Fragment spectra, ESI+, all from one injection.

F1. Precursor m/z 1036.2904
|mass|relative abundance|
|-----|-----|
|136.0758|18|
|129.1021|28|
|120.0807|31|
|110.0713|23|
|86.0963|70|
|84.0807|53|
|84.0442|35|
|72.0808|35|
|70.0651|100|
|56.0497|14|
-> By mass alone: 136.0758 C8H10NO+, 129.1021 C6H13N2O+, 120.0807 C8H10N+, 110.0713 C5H8N3+, 86.0963 C5H12N+, 84.0807 C5H10N+, 84.0442 C4H6NO+, 72.0808 C4H10N+, 70.0651 C4H8N+, 56.0497 C3H6N+. tR 5.1 min.

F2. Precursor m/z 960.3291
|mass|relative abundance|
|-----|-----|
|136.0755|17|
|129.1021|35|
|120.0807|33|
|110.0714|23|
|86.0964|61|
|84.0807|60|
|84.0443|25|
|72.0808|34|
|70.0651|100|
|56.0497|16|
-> By mass alone: 136.0755 C8H10NO+, 129.1021 C6H13N2O+, 120.0807 C8H10N+, 110.0714 C5H8N3+, 86.0964 C5H12N+, 84.0807 C5H10N+, 84.0443 C4H6NO+, 72.0808 C4H10N+, 70.0651 C4H8N+, 56.0497 C3H6N+. tR 5.3 min.

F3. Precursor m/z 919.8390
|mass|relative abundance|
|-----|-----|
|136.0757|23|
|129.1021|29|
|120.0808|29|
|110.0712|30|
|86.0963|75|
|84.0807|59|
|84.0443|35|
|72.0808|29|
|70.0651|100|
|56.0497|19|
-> By mass alone: 136.0757 C8H10NO+, 129.1021 C6H13N2O+, 120.0808 C8H10N+, 110.0712 C5H8N3+, 86.0963 C5H12N+, 84.0807 C5H10N+, 84.0443 C4H6NO+, 72.0808 C4H10N+, 70.0651 C4H8N+, 56.0497 C3H6N+. tR 5.1 min.

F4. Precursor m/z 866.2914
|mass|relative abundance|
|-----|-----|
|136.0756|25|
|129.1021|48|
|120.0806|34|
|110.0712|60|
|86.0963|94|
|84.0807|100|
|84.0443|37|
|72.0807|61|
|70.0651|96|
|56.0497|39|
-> By mass alone: 136.0756 C8H10NO+, 129.1021 C6H13N2O+, 120.0806 C8H10N+, 110.0712 C5H8N3+, 86.0963 C5H12N+, 84.0807 C5H10N+, 84.0443 C4H6NO+, 72.0807 C4H10N+, 70.0651 C4H8N+, 56.0497 C3H6N+. tR 5.2 min.

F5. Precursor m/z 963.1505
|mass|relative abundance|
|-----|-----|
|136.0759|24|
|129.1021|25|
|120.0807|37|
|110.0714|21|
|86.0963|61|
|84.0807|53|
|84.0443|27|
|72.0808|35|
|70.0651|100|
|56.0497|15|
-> By mass alone: 136.0759 C8H10NO+, 129.1021 C6H13N2O+, 120.0807 C8H10N+, 110.0714 C5H8N3+, 86.0963 C5H12N+, 84.0807 C5H10N+, 84.0443 C4H6NO+, 72.0808 C4H10N+, 70.0651 C4H8N+, 56.0497 C3H6N+. tR 5.0 min.

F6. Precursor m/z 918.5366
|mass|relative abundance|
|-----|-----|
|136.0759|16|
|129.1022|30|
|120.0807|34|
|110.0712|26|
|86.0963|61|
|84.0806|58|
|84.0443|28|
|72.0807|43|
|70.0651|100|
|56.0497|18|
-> By mass alone: 136.0759 C8H10NO+, 129.1022 C6H13N2O+, 120.0807 C8H10N+, 110.0712 C5H8N3+, 86.0963 C5H12N+, 84.0806 C5H10N+, 84.0443 C4H6NO+, 72.0807 C4H10N+, 70.0651 C4H8N+, 56.0497 C3H6N+. tR 5.2 min.

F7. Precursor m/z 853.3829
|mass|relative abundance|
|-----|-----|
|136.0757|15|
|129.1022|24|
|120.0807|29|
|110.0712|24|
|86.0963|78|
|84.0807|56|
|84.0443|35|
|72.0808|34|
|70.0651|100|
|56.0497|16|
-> By mass alone: 136.0757 C8H10NO+, 129.1022 C6H13N2O+, 120.0807 C8H10N+, 110.0712 C5H8N3+, 86.0963 C5H12N+, 84.0807 C5H10N+, 84.0443 C4H6NO+, 72.0808 C4H10N+, 70.0651 C4H8N+, 56.0497 C3H6N+. tR 5.1 min.

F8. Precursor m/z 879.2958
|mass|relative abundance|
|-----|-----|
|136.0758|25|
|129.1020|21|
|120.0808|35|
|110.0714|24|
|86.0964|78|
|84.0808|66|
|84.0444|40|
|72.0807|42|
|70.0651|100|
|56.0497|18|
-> By mass alone: 136.0758 C8H10NO+, 129.1020 C6H13N2O+, 120.0808 C8H10N+, 110.0714 C5H8N3+, 86.0964 C5H12N+, 84.0808 C5H10N+, 84.0444 C4H6NO+, 72.0807 C4H10N+, 70.0651 C4H8N+, 56.0497 C3H6N+. tR 5.0 min.

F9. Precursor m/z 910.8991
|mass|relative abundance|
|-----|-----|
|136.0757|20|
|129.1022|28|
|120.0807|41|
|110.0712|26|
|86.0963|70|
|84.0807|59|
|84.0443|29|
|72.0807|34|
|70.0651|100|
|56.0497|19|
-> By mass alone: 136.0757 C8H10NO+, 129.1022 C6H13N2O+, 120.0807 C8H10N+, 110.0712 C5H8N3+, 86.0963 C5H12N+, 84.0807 C5H10N+, 84.0443 C4H6NO+, 72.0807 C4H10N+, 70.0651 C4H8N+, 56.0497 C3H6N+. tR 5.0 min.

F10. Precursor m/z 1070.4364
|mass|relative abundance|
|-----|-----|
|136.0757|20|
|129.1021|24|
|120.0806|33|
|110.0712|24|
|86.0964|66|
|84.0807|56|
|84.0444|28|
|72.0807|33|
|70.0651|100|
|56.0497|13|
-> By mass alone: 136.0757 C8H10NO+, 129.1021 C6H13N2O+, 120.0806 C8H10N+, 110.0712 C5H8N3+, 86.0964 C5H12N+, 84.0807 C5H10N+, 84.0444 C4H6NO+, 72.0807 C4H10N+, 70.0651 C4H8N+, 56.0497 C3H6N+. tR 5.0 min.

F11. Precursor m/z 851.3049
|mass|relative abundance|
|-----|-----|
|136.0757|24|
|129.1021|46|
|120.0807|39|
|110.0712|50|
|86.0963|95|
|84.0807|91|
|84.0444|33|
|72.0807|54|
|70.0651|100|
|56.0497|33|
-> By mass alone: 136.0757 C8H10NO+, 129.1021 C6H13N2O+, 120.0807 C8H10N+, 110.0712 C5H8N3+, 86.0963 C5H12N+, 84.0807 C5H10N+, 84.0444 C4H6NO+, 72.0807 C4H10N+, 70.0651 C4H8N+, 56.0497 C3H6N+. tR 5.3 min.

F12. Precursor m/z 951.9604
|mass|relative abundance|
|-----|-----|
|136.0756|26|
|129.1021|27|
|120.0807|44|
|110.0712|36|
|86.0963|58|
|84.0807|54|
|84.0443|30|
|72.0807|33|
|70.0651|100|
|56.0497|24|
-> By mass alone: 136.0756 C8H10NO+, 129.1021 C6H13N2O+, 120.0807 C8H10N+, 110.0712 C5H8N3+, 86.0963 C5H12N+, 84.0807 C5H10N+, 84.0443 C4H6NO+, 72.0807 C4H10N+, 70.0651 C4H8N+, 56.0497 C3H6N+. tR 5.0 min.

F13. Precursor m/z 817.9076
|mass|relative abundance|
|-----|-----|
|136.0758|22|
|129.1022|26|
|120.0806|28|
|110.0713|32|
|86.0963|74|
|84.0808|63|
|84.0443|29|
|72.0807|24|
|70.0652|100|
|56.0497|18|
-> By mass alone: 136.0758 C8H10NO+, 129.1022 C6H13N2O+, 120.0806 C8H10N+, 110.0713 C5H8N3+, 86.0963 C5H12N+, 84.0808 C5H10N+, 84.0443 C4H6NO+, 72.0807 C4H10N+, 70.0652 C4H8N+, 56.0497 C3H6N+. tR 5.0 min.

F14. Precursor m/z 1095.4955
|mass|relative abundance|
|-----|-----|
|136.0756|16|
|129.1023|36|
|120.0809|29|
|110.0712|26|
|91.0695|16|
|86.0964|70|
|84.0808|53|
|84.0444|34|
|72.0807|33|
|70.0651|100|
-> By mass alone: 136.0756 C8H10NO+, 129.1023 C6H13N2O+, 120.0809 C8H10N+, 110.0712 C5H8N3+, 86.0964 C5H12N+, 84.0808 C5H10N+, 84.0444 C4H6NO+, 72.0807 C4H10N+, 70.0651 C4H8N+. tR 5.1 min.

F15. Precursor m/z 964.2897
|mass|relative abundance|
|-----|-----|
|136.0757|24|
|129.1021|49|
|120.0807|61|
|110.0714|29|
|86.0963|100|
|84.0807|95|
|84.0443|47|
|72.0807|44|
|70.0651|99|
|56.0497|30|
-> By mass alone: 136.0757 C8H10NO+, 129.1021 C6H13N2O+, 120.0807 C8H10N+, 110.0714 C5H8N3+, 86.0963 C5H12N+, 84.0807 C5H10N+, 84.0443 C4H6NO+, 72.0807 C4H10N+, 70.0651 C4H8N+, 56.0497 C3H6N+. tR 5.3 min.

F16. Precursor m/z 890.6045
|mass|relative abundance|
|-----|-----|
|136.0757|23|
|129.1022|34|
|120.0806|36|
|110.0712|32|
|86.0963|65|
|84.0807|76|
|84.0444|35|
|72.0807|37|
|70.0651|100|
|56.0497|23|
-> By mass alone: 136.0757 C8H10NO+, 129.1022 C6H13N2O+, 120.0806 C8H10N+, 110.0712 C5H8N3+, 86.0963 C5H12N+, 84.0807 C5H10N+, 84.0444 C4H6NO+, 72.0807 C4H10N+, 70.0651 C4H8N+, 56.0497 C3H6N+. tR 5.3 min.

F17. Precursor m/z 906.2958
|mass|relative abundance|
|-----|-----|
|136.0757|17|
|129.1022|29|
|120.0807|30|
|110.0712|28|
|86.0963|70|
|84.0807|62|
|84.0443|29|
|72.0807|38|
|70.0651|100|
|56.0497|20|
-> By mass alone: 136.0757 C8H10NO+, 129.1022 C6H13N2O+, 120.0807 C8H10N+, 110.0712 C5H8N3+, 86.0963 C5H12N+, 84.0807 C5H10N+, 84.0443 C4H6NO+, 72.0807 C4H10N+, 70.0651 C4H8N+, 56.0497 C3H6N+. tR 5.1 min.

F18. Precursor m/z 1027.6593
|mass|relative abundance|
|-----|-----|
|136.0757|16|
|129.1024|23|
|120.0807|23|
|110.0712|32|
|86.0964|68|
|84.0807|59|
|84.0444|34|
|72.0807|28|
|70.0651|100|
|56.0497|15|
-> By mass alone: 136.0757 C8H10NO+, 129.1024 C6H13N2O+, 120.0807 C8H10N+, 110.0712 C5H8N3+, 86.0964 C5H12N+, 84.0807 C5H10N+, 84.0444 C4H6NO+, 72.0807 C4H10N+, 70.0651 C4H8N+, 56.0497 C3H6N+. tR 5.1 min.

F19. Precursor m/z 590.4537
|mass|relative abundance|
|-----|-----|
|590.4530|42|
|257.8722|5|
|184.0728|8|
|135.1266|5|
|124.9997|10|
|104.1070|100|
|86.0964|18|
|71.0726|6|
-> Tentatively the lipid LPC O-24:2 (C32H64NO6P, [M+H]+). tR 9.1 min.
Annotated peaks: 86.0964 = C5H12N+; 104.1070 = C5H14NO+; 124.9997 = C2H6O4P+; 184.0728 = C5H15NO4P+; 590.4530 = C32H65NO6P+ (precursor)

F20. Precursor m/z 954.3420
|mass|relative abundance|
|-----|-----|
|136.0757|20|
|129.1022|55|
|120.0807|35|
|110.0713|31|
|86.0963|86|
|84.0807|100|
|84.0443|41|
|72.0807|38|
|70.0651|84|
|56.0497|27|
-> By mass alone: 136.0757 C8H10NO+, 129.1022 C6H13N2O+, 120.0807 C8H10N+, 110.0713 C5H8N3+, 86.0963 C5H12N+, 84.0807 C5H10N+, 84.0443 C4H6NO+, 72.0807 C4H10N+, 70.0651 C4H8N+, 56.0497 C3H6N+. tR 5.2 min.

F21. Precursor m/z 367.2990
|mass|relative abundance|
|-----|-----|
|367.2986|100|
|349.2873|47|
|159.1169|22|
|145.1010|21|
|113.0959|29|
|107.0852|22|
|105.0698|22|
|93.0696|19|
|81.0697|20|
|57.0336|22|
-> The ion is C26H39O+. tR 7.1 min.
Annotated peaks: 57.0336 = C3H5O+; 81.0697 = C6H9+; 93.0696 = C7H9+; 105.0698 = C8H9+; 107.0852 = C8H11+; 113.0959 = C7H13O+; 145.1010 = C11H13+; 159.1169 = C12H15+; 367.2986 = C26H39O+ (precursor)

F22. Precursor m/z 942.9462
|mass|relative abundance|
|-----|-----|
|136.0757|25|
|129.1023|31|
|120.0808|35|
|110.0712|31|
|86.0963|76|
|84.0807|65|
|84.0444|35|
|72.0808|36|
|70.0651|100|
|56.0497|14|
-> By mass alone: 136.0757 C8H10NO+, 129.1023 C6H13N2O+, 120.0808 C8H10N+, 110.0712 C5H8N3+, 86.0963 C5H12N+, 84.0807 C5H10N+, 84.0444 C4H6NO+, 72.0808 C4H10N+, 70.0651 C4H8N+, 56.0497 C3H6N+. tR 5.0 min.

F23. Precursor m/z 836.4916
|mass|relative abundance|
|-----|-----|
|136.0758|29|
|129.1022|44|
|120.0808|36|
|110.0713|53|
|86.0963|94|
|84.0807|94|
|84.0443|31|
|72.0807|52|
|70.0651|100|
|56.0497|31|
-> By mass alone: 136.0758 C8H10NO+, 129.1022 C6H13N2O+, 120.0808 C8H10N+, 110.0713 C5H8N3+, 86.0963 C5H12N+, 84.0807 C5H10N+, 84.0443 C4H6NO+, 72.0807 C4H10N+, 70.0651 C4H8N+, 56.0497 C3H6N+. tR 5.3 min.

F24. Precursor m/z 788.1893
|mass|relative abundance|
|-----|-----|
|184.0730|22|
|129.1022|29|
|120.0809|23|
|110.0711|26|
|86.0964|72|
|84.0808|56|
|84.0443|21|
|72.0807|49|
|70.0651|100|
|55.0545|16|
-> By mass alone: 129.1022 C6H13N2O+, 120.0809 C8H10N+, 110.0711 C5H8N3+, 86.0964 C5H12N+, 84.0808 C5H10N+, 84.0443 C4H6NO+, 72.0807 C4H10N+, 70.0651 C4H8N+, 55.0545 C4H7+. tR 5.1 min.

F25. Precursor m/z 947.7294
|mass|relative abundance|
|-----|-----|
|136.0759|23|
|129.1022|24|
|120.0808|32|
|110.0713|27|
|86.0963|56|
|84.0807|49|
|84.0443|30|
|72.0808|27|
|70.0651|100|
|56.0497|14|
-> By mass alone: 136.0759 C8H10NO+, 129.1022 C6H13N2O+, 120.0808 C8H10N+, 110.0713 C5H8N3+, 86.0963 C5H12N+, 84.0807 C5H10N+, 84.0443 C4H6NO+, 72.0808 C4H10N+, 70.0651 C4H8N+, 56.0497 C3H6N+. tR 5.0 min.

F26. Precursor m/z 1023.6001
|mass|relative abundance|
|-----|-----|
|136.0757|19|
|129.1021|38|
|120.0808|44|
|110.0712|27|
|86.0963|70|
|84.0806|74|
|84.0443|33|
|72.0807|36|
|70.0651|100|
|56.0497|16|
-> C54H91N2O12S2+; most likely C27H45NO6S as [2M+H]+. No structure assigned. Another ion of the same compound would help confirm this. tR 5.3 min.
Annotated peaks: 56.0497 = C3H6N+; 70.0651 = C4H8N+; 72.0807 = C4H10N+; 84.0443 = C4H6NO+; 84.0806 = C5H10N+; 86.0963 = C5H12N+; 120.0808 = C8H10N+; 129.1021 = C6H13N2O+; 136.0757 = C8H10NO+

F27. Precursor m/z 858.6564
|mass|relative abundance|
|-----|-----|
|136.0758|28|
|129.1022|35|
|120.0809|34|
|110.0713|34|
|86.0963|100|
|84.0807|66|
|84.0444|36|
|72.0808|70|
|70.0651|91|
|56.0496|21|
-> By mass alone: 136.0758 C8H10NO+, 129.1022 C6H13N2O+, 120.0809 C8H10N+, 110.0713 C5H8N3+, 86.0963 C5H12N+, 84.0807 C5H10N+, 84.0444 C4H6NO+, 72.0808 C4H10N+, 70.0651 C4H8N+, 56.0496 C3H6N+. tR 5.2 min.

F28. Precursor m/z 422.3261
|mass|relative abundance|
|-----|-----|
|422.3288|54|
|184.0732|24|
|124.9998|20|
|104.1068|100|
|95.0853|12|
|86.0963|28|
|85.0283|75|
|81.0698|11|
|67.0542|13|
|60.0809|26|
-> Candidate ion formulas, none certain: C25H44NO4+ (score 0.89, explains 87%). Assuming C25H44NO4+: peaks explained: 104.1068 C5H14NO+, 95.0853 C7H11+, 86.0963 C5H12N+, 85.0283 C4H5O2+, 81.0698 C6H9+, 67.0542 C5H7+, 60.0809 C3H10N+. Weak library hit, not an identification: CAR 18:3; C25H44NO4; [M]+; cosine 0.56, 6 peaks. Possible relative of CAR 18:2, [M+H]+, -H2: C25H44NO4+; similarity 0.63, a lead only. tR 6.7 min.

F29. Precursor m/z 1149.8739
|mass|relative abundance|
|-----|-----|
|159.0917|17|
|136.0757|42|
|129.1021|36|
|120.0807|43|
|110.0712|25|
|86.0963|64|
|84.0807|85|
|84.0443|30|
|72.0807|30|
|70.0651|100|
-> By mass alone: 159.0917 C10H11N2+, 136.0757 C8H10NO+, 129.1021 C6H13N2O+, 120.0807 C8H10N+, 110.0712 C5H8N3+, 86.0963 C5H12N+, 84.0807 C5H10N+, 84.0443 C4H6NO+, 72.0807 C4H10N+, 70.0651 C4H8N+. tR 5.0 min.

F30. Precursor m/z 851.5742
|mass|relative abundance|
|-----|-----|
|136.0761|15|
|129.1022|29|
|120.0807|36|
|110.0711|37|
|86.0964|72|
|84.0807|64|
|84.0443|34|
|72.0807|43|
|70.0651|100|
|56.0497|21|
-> By mass alone: 136.0761 C8H10NO+, 129.1022 C6H13N2O+, 120.0807 C8H10N+, 110.0711 C5H8N3+, 86.0964 C5H12N+, 84.0807 C5H10N+, 84.0443 C4H6NO+, 72.0807 C4H10N+, 70.0651 C4H8N+, 56.0497 C3H6N+. tR 5.2 min.

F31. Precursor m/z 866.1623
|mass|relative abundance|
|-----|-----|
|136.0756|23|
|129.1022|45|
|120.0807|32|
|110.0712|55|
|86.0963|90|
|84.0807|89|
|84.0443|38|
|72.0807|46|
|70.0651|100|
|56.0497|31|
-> By mass alone: 136.0756 C8H10NO+, 129.1022 C6H13N2O+, 120.0807 C8H10N+, 110.0712 C5H8N3+, 86.0963 C5H12N+, 84.0807 C5H10N+, 84.0443 C4H6NO+, 72.0807 C4H10N+, 70.0651 C4H8N+, 56.0497 C3H6N+. tR 5.3 min.

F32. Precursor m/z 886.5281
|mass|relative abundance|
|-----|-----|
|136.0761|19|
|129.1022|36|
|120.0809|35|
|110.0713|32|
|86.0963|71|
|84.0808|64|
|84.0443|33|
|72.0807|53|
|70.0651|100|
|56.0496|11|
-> By mass alone: 136.0761 C8H10NO+, 129.1022 C6H13N2O+, 120.0809 C8H10N+, 110.0713 C5H8N3+, 86.0963 C5H12N+, 84.0808 C5H10N+, 84.0443 C4H6NO+, 72.0807 C4H10N+, 70.0651 C4H8N+, 56.0496 C3H6N+. tR 5.2 min.

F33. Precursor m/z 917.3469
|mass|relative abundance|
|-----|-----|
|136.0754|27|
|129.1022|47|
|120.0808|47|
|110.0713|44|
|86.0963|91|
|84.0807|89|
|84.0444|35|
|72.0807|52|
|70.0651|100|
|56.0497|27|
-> By mass alone: 136.0754 C8H10NO+, 129.1022 C6H13N2O+, 120.0808 C8H10N+, 110.0713 C5H8N3+, 86.0963 C5H12N+, 84.0807 C5H10N+, 84.0444 C4H6NO+, 72.0807 C4H10N+, 70.0651 C4H8N+, 56.0497 C3H6N+. tR 5.3 min.

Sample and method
Organism or sample type: Mus musculus
MS platform: Q Exactive
Material: ileum
Extract: 70% methanol
Study: BAAT knockout mouse metabolome
